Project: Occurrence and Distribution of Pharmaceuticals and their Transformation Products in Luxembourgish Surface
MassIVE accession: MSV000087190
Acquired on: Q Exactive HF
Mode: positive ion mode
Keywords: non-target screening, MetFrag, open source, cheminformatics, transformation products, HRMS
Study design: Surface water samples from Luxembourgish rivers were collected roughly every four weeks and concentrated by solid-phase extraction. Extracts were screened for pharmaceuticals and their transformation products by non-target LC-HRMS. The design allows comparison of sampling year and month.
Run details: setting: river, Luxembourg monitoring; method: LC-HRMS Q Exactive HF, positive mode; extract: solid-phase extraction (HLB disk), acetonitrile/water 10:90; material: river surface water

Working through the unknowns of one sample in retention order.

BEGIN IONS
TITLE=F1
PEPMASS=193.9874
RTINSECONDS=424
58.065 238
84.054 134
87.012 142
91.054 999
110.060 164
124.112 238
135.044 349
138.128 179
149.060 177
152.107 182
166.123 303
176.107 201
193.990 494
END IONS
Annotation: No confident match or formula.

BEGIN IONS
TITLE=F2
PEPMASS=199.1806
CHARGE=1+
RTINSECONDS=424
69.070 60 C5H9+
74.097 999 C4H12N+
83.086 46 C6H11+
100.076 280 C5H10NO+ loss of C6H13N
144.998 53
184.993 83
199.181 414 precursor
END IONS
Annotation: Tentatively 3-cyclohexyl-1,1-diethylurea, CCN(CC)C(=O)NC1CCCCC1 or a related isomer (C11H22N2O, [M+H]+). Likely class: Organic carbonic acids and derivatives. Estimated probability 0.50.
Chance of each structure for C11H22N2O [M+H]+: 3-cyclohexyl-1,1-diethylurea, CCN(CC)C(=O)NC1CCCCC1 (0.28); other (0.72)

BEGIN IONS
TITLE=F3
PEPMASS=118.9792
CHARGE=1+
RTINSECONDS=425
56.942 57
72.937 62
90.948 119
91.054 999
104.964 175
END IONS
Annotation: Losses from the precursor: C2H4 to 90.948.
